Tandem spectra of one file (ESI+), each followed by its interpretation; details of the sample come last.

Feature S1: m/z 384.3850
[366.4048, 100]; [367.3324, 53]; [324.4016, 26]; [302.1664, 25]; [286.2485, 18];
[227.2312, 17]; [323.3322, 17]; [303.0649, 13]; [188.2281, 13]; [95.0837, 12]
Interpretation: Ion formula probably C24H50NO2+. Much of the strong signal is not assigned to this ion. It comes off at 760 s.

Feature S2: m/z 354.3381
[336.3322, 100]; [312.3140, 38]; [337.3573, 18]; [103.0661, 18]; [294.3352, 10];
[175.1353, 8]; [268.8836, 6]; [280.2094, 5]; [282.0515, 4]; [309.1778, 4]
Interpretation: Ion formula probably C22H44NO2+. It comes off at 760 s.

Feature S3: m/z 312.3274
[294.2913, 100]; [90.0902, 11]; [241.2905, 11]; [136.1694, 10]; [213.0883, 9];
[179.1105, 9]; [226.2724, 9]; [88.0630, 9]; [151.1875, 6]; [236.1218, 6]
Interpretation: Ion formula probably C20H42NO+. This scan alone may not settle the call. It comes off at 761 s.

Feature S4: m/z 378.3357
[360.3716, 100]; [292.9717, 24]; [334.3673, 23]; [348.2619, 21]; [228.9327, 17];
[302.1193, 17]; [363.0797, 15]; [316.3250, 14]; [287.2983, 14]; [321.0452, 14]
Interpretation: Ion formula C22H45NNaO2+; adduct and structure open. This ion alone may not settle the call. Much of the strong signal is not assigned to this ion. It comes off at 761 s.

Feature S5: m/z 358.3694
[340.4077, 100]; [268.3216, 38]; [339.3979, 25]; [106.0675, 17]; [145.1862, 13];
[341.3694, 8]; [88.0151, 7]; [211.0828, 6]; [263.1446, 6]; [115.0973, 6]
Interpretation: Ion formula probably C22H48NO2+. It comes off at 765 s.

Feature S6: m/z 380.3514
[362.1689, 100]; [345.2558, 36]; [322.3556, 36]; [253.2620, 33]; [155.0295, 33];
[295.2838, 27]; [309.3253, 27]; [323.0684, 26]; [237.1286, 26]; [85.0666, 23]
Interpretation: Ion formula C22H47NNaO2+; adduct and structure open. This ion alone may not settle the call. Much of the strong signal is not assigned to this ion. It comes off at 765 s.

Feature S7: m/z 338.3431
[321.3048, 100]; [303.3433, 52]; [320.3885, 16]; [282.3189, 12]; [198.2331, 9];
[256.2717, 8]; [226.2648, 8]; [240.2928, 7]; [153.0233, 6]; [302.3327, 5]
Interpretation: Ion formula probably C22H44NO+. It comes off at 766 s.

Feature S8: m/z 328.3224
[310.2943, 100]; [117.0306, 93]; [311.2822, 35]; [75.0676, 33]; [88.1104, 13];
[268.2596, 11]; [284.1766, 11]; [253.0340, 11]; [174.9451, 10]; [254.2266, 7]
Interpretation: Ion formula probably C20H42NO2+. Much of the strong signal is not assigned to this ion. It comes off at 766 s.

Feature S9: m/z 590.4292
[133.0866, 100]; [291.2337, 76] = C19H31O2+; [247.2066, 43] = C17H27O+; [165.0920, 31] = C10H13O2+; [177.1138, 23];
[121.0657, 21] = C8H9O+; [209.1190, 12] = C12H17O3+; [332.0994, 7]; [240.7348, 7]; [131.0712, 6] = C6H11O3+
Interpretation: Tentatively CCCCCCCCCc1ccc(OCCOCCOCCOCCOCCOCCOCCOCCO)cc1 or a related isomer (C31H56O9, [M+NH4]+). It comes off at 771 s.
Structure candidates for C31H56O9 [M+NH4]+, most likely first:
34% CCCCCCCCCc1ccc(OCCOCCOCCOCCOCCOCCOCCOCCO)cc1
4% CCC(C)CCC(CC)c1ccc(OCCOCCOCCOCCOCCOCCOCCOCCO)cc1
4% CCCCCCC(C)(C)c1ccc(OCCOCCOCCOCCOCCOCCOCCOCCO)cc1
3% CCCCC(CCCC)c1ccc(OCCOCCOCCOCCOCCOCCOCCOCCO)cc1
55% other

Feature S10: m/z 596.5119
[133.0866, 100]; [177.1129, 29]; [97.1016, 11] = C7H13+; [117.0914, 7] = C6H13O2+; [111.1172, 6] = C8H15+;
[327.2030, 6] = C14H31O8+; [221.1393, 4]; [283.1764, 4]; [99.1174, 3]; [125.1326, 3]
Interpretation: Tentatively CCCCCCCCCCCCCCCCCCOCCOCCOCCOCCOCCOCCOCCO or a related isomer (C32H66O8, [M+NH4]+). Likely class: Organooxygen compounds. It comes off at 775 s.
Structure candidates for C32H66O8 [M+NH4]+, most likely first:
68% CCCCCCCCCCCCCCCCCCOCCOCCOCCOCCOCCOCCOCCO
32% other

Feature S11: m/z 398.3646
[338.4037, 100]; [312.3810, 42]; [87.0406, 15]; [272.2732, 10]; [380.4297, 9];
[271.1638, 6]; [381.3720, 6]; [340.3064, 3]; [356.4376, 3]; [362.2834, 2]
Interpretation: Ion formula probably C24H48NO3+. This scan alone may not settle the call. Much of the strong signal is not assigned to this ion. It comes off at 778 s.

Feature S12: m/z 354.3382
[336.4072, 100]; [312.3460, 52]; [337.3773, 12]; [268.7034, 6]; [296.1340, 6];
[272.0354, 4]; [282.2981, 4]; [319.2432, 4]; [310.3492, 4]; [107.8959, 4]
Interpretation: Ion formula probably C22H44NO2+. Much of the strong signal is not assigned to this ion. It comes off at 781 s.

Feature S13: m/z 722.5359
[496.3065, 100] = C23H47NO8P+; [478.3267, 48]; [184.0071, 43]; [705.4636, 22]; [704.5120, 10];
[468.4277, 4]; [497.0137, 2]
Interpretation: Likely the lipid PS O-32:0 (C38H76NO9P, [M+H]+). This scan alone may not settle the call. It comes off at 789 s.

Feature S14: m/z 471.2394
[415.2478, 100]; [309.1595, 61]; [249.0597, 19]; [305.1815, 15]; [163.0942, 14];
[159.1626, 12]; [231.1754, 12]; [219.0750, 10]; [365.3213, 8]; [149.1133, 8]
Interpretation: Ion formula C27H35O7+; adduct and structure open. This scan alone may not settle the call. Much of the strong signal is not assigned to this ion. It comes off at 791 s.

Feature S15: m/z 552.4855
[133.0867, 100]; [177.1132, 30]; [283.1763, 9] = C12H27O7+; [97.1017, 8] = C7H13+; [111.1178, 6] = C8H15+;
[195.1247, 4]; [239.1512, 4]; [117.0915, 4]; [99.1175, 3]; [113.1335, 2]
Interpretation: Tentatively CCCCCCCCCCCCCCCCCCOCCOCCOCCOCCOCCOCCO or a related isomer (C30H62O7, [M+NH4]+). Likely class: Organooxygen compounds. It comes off at 796 s.
Structure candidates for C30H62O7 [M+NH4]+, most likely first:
56% CCCCCCCCCCCCCCCCCCOCCOCCOCCOCCOCCOCCO
44% other

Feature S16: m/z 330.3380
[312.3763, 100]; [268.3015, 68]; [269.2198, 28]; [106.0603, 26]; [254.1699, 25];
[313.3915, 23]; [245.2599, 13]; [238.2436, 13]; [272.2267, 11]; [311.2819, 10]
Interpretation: Ion formula C20H44NO2+; adduct and structure open. Much of the strong signal is not assigned to this ion. It comes off at 797 s.

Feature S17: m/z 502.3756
[133.0864, 100]; [291.2333, 72]; [165.0916, 51] = C10H13O2+; [247.2071, 46] = C17H27O+; [121.0654, 45] = C8H9O+;
[359.2073, 32] = C18H31O7+ (C9H21N lost); [177.1126, 29]; [209.1180, 28] = C12H17O3+; [485.3505, 11] = C27H49O7+ (NH3 lost); [265.7150, 8]
Interpretation: Tentatively CCCCCCCCCc1ccc(OCCOCCOCCOCCOCCOCCO)cc1 or a related isomer (C27H48O7, [M+NH4]+). Likely class: Benzene and substituted derivatives. It comes off at 803 s.
Structure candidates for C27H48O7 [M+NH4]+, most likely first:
37% CCCCCCCCCc1ccc(OCCOCCOCCOCCOCCOCCO)cc1
29% CCCCCCC(C)(C)c1ccc(OCCOCCOCCOCCOCCOCCO)cc1
4% CCC(C)CCC(CC)c1ccc(OCCOCCOCCOCCOCCOCCO)cc1
30% other

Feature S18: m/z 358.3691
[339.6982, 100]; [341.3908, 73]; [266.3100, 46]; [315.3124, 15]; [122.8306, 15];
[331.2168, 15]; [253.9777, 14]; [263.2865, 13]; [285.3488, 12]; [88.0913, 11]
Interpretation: Ion formula probably C22H48NO2+. Much of the strong signal is not assigned to this ion. It comes off at 805 s.

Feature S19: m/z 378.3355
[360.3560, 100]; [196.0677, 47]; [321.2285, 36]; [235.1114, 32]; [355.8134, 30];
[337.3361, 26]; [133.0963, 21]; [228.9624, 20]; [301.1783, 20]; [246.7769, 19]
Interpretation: Ion formula C22H45NNaO2+; adduct and structure open. This ion alone may not settle the call. Much of the strong signal is not assigned to this ion. It comes off at 813 s.

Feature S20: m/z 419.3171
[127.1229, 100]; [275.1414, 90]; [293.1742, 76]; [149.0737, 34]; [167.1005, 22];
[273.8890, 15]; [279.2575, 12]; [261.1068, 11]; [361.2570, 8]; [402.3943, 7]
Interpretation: Ion formula probably C26H43O4+. This scan alone may not settle the call. Much of the strong signal is not assigned to this ion. It comes off at 814 s.

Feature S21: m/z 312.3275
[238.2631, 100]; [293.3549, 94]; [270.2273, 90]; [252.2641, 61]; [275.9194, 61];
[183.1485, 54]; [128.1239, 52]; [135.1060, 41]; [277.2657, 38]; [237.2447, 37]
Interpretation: Ion formula probably C20H42NO+. This scan alone may not settle the call. Much of the strong signal is not assigned to this ion. It comes off at 816 s.

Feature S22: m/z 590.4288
[133.0866, 100]; [291.2334, 67] = C19H31O2+; [247.2068, 47] = C17H27O+; [461.3343, 35]; [177.1131, 29];
[121.0653, 23] = C8H9O+; [165.0920, 23] = C10H13O2+; [460.3313, 18]; [147.0804, 12] = C10H11O+; [121.1634, 6]
Interpretation: Tentatively CCCCCCCCCc1ccc(OCCOCCOCCOCCOCCOCCOCCOCCO)cc1 or a related isomer (C31H56O9, [M+NH4]+). It comes off at 816 s.
Structure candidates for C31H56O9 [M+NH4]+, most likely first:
33% CCCCCCCCCc1ccc(OCCOCCOCCOCCOCCOCCOCCOCCO)cc1
4% CCC(C)CCC(CC)c1ccc(OCCOCCOCCOCCOCCOCCOCCOCCO)cc1
4% CCCCCCC(C)(C)c1ccc(OCCOCCOCCOCCOCCOCCOCCOCCO)cc1
3% CCCCC(CCCC)c1ccc(OCCOCCOCCOCCOCCOCCOCCOCCO)cc1
56% other

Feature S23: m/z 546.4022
[133.0865, 100]; [291.2330, 54] = C19H31O2+; [247.2065, 36] = C17H27O+; [165.0912, 31] = C10H13O2+; [121.0650, 25] = C8H9O+;
[177.1132, 24]; [209.1186, 18] = C12H17O3+; [403.2340, 14] = C20H35O8+ (C9H21N lost); [335.2609, 9]; [147.0812, 7] = C10H11O+
Interpretation: Tentatively CCCCCCCCCc1ccc(OCCOCCOCCOCCOCCOCCOCCO)cc1 or a related isomer (C29H52O8, [M+NH4]+). It comes off at 819 s.
Structure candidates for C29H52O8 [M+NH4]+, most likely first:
21% CCCCCCCCCc1ccc(OCCOCCOCCOCCOCCOCCOCCO)cc1
17% CCCCCCC(C)(C)c1ccc(OCCOCCOCCOCCOCCOCCOCCO)cc1
62% other

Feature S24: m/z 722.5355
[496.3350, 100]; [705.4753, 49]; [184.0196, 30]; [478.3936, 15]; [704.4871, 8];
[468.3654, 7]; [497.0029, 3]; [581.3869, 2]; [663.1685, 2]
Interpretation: Ion formula probably C38H77NO9P+. This scan alone may not settle the call. It comes off at 821 s.

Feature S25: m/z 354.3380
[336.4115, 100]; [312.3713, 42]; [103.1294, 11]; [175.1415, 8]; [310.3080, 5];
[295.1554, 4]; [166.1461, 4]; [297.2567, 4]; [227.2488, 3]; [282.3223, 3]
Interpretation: Ion formula probably C22H44NO2+. This scan alone may not settle the call. Much of the strong signal is not assigned to this ion. It comes off at 821 s.

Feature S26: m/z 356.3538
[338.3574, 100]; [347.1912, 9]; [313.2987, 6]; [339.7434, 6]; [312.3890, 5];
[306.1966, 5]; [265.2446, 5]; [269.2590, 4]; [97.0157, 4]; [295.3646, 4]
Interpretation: Ion formula probably C22H46NO2+. Much of the strong signal is not assigned to this ion. It comes off at 823 s.

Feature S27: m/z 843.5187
[505.2348, 100] = C25H39NaO7P+; [339.2909, 90] = C21H39O3+; [407.2574, 69]; [385.2756, 66] = C25H37O3+; [120.9665, 52];
[459.2494, 43] = C21H41NaO7P+; [195.0034, 13] = C3H9NaO6P+; [487.2226, 8] = C25H37NaO6P+; [361.2728, 7] = C21H38NaO3+; [724.6570, 5]
Interpretation: Ion formula probably C46H77NaO10P+. It comes off at 824 s.

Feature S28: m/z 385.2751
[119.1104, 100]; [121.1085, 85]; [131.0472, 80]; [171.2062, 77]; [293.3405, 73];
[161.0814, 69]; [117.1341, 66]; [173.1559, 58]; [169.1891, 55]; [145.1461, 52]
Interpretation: Ion formula C25H37O3+; adduct and structure open. This scan alone may not settle the call. Much of the strong signal is not assigned to this ion. It comes off at 826 s.

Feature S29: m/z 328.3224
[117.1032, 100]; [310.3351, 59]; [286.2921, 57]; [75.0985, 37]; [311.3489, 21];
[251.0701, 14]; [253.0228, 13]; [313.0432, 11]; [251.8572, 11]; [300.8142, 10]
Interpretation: Ion formula C20H42NO2+; adduct and structure open. Much of the strong signal is not assigned to this ion. It comes off at 829 s.

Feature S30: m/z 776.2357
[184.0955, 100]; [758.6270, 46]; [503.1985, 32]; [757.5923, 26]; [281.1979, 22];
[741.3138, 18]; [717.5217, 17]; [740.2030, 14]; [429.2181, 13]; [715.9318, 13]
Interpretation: Reads as siloxane background ion. This scan alone may not settle the call. It comes off at 836 s.

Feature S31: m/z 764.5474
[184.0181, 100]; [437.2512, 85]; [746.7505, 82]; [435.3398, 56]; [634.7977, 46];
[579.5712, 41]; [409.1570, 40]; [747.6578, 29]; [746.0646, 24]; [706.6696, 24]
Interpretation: Ion formula probably C40H79NO10P+. This scan alone may not settle the call. It comes off at 837 s.

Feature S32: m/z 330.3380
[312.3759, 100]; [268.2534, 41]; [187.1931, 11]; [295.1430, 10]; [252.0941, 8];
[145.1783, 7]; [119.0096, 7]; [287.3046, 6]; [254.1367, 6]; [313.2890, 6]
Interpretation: Ion formula probably C20H44NO2+. Much of the strong signal is not assigned to this ion. It comes off at 838 s.

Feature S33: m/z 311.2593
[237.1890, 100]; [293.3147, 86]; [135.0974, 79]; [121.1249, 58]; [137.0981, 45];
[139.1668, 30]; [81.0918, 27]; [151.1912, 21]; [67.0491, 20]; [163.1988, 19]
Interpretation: Ion formula C19H35O3+; adduct and structure open. This scan alone may not settle the call. Much of the strong signal is not assigned to this ion. It comes off at 840 s.

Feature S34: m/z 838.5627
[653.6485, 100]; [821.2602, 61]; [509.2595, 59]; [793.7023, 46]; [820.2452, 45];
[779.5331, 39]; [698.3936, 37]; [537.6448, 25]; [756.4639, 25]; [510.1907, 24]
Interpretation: Ion formula probably C46H81NO10P+. Much of the strong signal is not assigned to this ion. It comes off at 842 s.

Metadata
Organism: Homo sapiens
MS platform: LTQ Orbitrap Velos
Treatment: viral protein orf9c plasmid
Time: 48 h
Material: cells
Strain: HEK293T
Study: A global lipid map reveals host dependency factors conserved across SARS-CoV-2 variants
